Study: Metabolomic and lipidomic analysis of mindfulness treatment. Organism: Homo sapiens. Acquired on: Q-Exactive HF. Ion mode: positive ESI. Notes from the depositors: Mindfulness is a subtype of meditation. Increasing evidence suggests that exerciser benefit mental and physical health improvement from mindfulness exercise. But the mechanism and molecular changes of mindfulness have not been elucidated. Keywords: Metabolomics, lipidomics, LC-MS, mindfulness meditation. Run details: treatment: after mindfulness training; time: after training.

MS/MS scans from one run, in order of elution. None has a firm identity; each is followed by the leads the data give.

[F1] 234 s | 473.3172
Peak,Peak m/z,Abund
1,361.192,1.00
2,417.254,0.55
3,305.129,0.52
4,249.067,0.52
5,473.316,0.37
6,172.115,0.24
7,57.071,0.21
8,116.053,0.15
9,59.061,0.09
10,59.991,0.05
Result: Ion C29H46O3P+, likely [M+H]+ of C29H45O3P; structure open. Confidence 0.89.
Fragment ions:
  473.316 C29H46O3P+ precursor
  417.254 C25H38O3P+ loss of C4H8
  361.192 C21H30O3P+ loss of C8H16
  305.129 C17H22O3P+ loss of C12H24
  249.067 C13H14O3P+
  57.071 C4H9+
Chance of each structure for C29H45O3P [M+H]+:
  CC(C)(C)c1ccc(OP(C)(=O)Oc2ccc(C(C)(C)C)cc2C(C)(C)C)c(C(C)(C)C)c1: 0.25
  bis(2,4-ditert-butylphenyl) methyl phosphite, COP(Oc1ccc(C(C)(C)C)cc1C(C)(C)C)Oc1ccc(C(C)(C)C)cc1C(C)(C)C: 0.14
  Cc1cc(C(C)(C)C)c(OP(O)Oc2ccc(C(C)(C)C)cc2C(C)(C)C)c(C(C)(C)C)c1: 0.11
  not listed: 0.50

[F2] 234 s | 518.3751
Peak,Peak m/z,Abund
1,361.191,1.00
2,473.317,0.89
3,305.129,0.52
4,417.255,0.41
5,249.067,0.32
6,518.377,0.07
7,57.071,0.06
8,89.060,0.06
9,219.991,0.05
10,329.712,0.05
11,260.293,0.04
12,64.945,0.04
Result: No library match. Formula: undetermined. Small ions: 89.060 C4H9O2+, 57.071 C4H9+.

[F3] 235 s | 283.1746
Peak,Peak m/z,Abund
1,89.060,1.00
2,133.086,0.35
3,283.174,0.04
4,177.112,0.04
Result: [M+H]+ of C12H26O7; probably Hexaethylene glycol, OCCOCCOCCOCCOCCOCCO or a near isomer. Confidence 0.80.
Fragment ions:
  283.174 C12H27O7+ precursor
  177.112 C8H17O4+ loss of C4H10O3
  133.086 C6H13O3+ loss of C6H14O4
  89.060 C4H9O2+ loss of C8H18O5
Chance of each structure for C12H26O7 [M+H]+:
  Hexaethylene glycol, OCCOCCOCCOCCOCCOCCO: 0.46
  not listed: 0.54

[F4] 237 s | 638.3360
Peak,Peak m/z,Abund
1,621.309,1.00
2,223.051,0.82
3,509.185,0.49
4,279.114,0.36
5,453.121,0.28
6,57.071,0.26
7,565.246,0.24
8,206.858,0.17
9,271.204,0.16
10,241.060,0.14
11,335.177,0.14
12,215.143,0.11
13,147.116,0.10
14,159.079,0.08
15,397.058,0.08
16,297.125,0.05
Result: Tentatively CC(C)(C)c1ccc(OP2OCC3(CO2)COP(=O)(Oc2ccc(C(C)(C)C)cc2C(C)(C)C)OC3)c(C(C)(C)C)c1 (C33H50O7P2, [M+NH4]+). Confidence 0.54.
Fragment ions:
  621.309 C33H51O7P2+ loss of NH3
  565.246 C29H43O7P2+ loss of C4H11N
  509.185 C25H35O7P2+ loss of C8H19N
  453.121 C21H27O7P2+ loss of C12H27N
  335.177 C19H28O3P+
  297.125 C15H22O4P+
  279.114 C15H20O3P+
  223.051 C11H12O3P+
  215.143 C15H19O+
  57.071 C4H9+
Chance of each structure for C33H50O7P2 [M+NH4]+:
  CC(C)(C)c1ccc(OP2OCC3(CO2)COP(=O)(Oc2ccc(C(C)(C)C)cc2C(C)(C)C)OC3)c(C(C)(C)C)c1: 0.54
  not listed: 0.46

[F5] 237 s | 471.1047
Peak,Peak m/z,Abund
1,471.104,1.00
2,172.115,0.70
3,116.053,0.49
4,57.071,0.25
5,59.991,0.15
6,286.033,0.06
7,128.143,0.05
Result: Reads as aluminium adduct ion (AlC17H25O12Na+). Confidence 0.61.

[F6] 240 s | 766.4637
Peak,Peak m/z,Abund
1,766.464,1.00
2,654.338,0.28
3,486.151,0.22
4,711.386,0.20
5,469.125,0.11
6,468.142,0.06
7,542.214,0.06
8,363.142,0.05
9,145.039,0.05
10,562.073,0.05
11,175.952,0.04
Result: [M+H]+ of C44H59N7O5, probably Iscotrizinol, CCCCC(CC)COC(=O)c1ccc(Nc2nc(Nc3ccc(C(=O)NC(C)(C)C)cc3)nc(Nc3ccc(C(=O)OCC(CC)CCCC)cc3)n2)cc1. Likely class: Benzene and substituted derivatives. Confidence 0.82.
Fragment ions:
  766.464 C44H60N7O5+ precursor
  654.338 C36H44N7O5+ loss of C8H16
  542.214 C28H28N7O5+
  486.151 C24H20N7O5+
  469.125 C24H17N6O5+
  468.142 C24H18N7O4+
  363.142 C15H19N6O5+
  145.039 C8H5N2O+
Chance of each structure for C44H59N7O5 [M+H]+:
  Iscotrizinol, CCCCC(CC)COC(=O)c1ccc(Nc2nc(Nc3ccc(C(=O)NC(C)(C)C)cc3)nc(Nc3ccc(C(=O)OCC(CC)CCCC)cc3)n2)cc1: 0.82
  not listed: 0.18

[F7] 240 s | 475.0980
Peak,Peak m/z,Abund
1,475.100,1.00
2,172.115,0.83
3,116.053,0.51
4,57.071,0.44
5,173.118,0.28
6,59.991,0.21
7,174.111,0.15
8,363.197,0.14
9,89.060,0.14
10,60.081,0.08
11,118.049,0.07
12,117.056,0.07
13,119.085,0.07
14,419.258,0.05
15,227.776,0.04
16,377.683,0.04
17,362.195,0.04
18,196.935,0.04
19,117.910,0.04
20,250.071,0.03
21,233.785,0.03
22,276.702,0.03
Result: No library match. Formula: undetermined. Small ions: 119.085 C9H11+, 89.060 C4H9O2+, 60.081 C3H10N+, 57.071 C4H9+. Commonly read as 89.060 (polyethylene glycol unit), though other structures fit.

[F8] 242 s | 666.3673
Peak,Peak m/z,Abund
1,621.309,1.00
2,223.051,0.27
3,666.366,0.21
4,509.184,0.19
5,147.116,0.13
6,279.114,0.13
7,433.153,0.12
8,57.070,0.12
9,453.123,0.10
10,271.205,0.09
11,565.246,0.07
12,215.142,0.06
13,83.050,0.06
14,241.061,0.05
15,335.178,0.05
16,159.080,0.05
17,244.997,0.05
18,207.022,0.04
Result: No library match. Formula: undetermined. Small ions: 83.050 C5H7O+, 57.070 C4H9+.

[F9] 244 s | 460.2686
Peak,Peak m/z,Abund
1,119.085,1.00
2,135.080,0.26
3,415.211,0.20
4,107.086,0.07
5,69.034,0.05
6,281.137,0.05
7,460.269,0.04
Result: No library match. Candidate ion formulas, none certain: C26H38NO6+ (score 0.79, explains 77%). Assuming C26H38NO6+: peaks explained: 415.211 C24H31O6+, 135.080 C9H11O+, 119.085 C9H11+, 107.086 C8H11+, 69.034 C4H5O+.

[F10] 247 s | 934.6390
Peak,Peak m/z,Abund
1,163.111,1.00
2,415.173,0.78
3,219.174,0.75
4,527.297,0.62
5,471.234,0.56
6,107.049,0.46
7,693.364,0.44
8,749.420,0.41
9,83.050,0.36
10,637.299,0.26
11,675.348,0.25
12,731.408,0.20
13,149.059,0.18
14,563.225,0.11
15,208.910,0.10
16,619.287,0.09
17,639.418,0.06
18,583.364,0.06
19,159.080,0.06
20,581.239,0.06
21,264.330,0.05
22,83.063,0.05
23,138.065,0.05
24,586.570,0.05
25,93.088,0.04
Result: [M+NH4]+ of C56H84O10, probably CC(C)(C)c1cc(CCC(=O)OCC(CO)(COC(=O)CCc2cc(C(C)(C)C)c(O)c(C(C)(C)C)c2)COC(=O)CCc2cc(C(C)(C)C)c(O)c(C(C)(C)C)c2)cc(C(C)(C)C)c1O. Confidence 0.74.
Fragment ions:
  693.364 C40H53O10+
  637.299 C36H45O10+
  583.364 C35H51O7+
  581.239 C32H37O10+
  471.234 C34H31O2+
  219.174 C15H23O+
  163.111 C11H15O+
  159.080 C11H11O+
  149.059 C9H9O2+
  107.049 C7H7O+ hydroxybenzyl
  83.050 C5H7O+
Chance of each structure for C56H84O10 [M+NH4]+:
  CC(C)(C)c1cc(CCC(=O)OCC(CO)(COC(=O)CCc2cc(C(C)(C)C)c(O)c(C(C)(C)C)c2)COC(=O)CCc2cc(C(C)(C)C)c(O)c(C(C)(C)C)c2)cc(C(C)(C)C)c1O: 0.74
  not listed: 0.26

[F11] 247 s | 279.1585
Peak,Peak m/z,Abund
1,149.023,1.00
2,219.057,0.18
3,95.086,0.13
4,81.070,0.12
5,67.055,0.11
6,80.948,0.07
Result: Ion C16H23O4+, likely [M+H]+ of C16H22O4; structure open. Likely class: Benzene and substituted derivatives. Confidence 0.95.
Fragment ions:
  149.023 C8H5O3+ loss of C8H18O
  95.086 C7H11+ loss of C9H12O4
  81.070 C6H9+ loss of C10H14O4
  67.055 C5H7+
Chance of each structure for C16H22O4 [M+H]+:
  Dibutyl phthalate, CCCCOC(=O)c1ccccc1C(=O)OCCCC: 0.30
  Diisobutyl phthalate, CC(C)COC(=O)c1ccccc1C(=O)OCC(C)C: 0.08
  not listed: 0.62

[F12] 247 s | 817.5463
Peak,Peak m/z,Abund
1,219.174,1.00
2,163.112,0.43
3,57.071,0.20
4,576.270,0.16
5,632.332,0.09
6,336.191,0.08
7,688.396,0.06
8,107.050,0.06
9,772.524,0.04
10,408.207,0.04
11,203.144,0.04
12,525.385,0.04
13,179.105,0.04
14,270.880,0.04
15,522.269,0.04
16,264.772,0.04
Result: Tentative composition C48H73N4O7+. A better scan would help confirm this. Confidence 0.65.
Fragment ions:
  772.524 C47H70N3O6+ loss of CH3NO
  688.396 C40H54N3O7+ loss of C8H19N
  632.332 C36H46N3O7+ loss of C12H27N
  576.270 C32H38N3O7+
  525.385 C36H49N2O+
  408.207 C27H26N3O+
  336.191 C17H26N3O4+
  219.174 C15H23O+
  163.112 C11H15O+
  107.050 C7H7O+
  57.071 C4H9+

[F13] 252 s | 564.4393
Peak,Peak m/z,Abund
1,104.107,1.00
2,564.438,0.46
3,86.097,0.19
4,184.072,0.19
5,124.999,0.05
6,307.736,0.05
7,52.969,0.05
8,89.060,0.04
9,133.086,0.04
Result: Ion C30H63NO6P+, likely [M+H]+ of C30H62NO6P; structure open. Confidence 0.94.
Fragment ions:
  564.438 C30H63NO6P+ precursor
  124.999 C2H6O4P+
  104.107 C5H14NO+
  86.097 C5H12N+

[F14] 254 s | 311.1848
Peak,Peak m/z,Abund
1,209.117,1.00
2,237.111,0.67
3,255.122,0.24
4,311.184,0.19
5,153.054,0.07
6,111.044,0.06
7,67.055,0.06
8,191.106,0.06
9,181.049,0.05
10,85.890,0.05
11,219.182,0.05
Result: Ion C17H27O5+, likely [M+H]+ of C17H26O5; structure open. Confidence 0.83.
Fragment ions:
  311.184 C17H27O5+ precursor
  255.122 C13H19O5+ loss of C4H8
  237.111 C13H17O4+ loss of C4H10O
  209.117 C12H17O3+ loss of C5H10O2
  191.106 C12H15O2+ loss of C5H12O3
  181.049 C9H9O4+ loss of C8H18O
  153.054 C8H9O3+ loss of C9H18O2
  111.044 C6H7O2+
  67.055 C5H7+

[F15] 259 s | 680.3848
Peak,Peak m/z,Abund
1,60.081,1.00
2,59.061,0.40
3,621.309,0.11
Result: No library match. Formula: undetermined. Small ions: 60.081 C3H10N+, 59.061 C2H7N2+.

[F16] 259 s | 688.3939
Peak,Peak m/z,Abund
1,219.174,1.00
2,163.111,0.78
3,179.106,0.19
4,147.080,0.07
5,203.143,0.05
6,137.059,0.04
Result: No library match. Candidate ion formulas, none certain: C40H54N3O7+ (score 0.09, explains 100%).
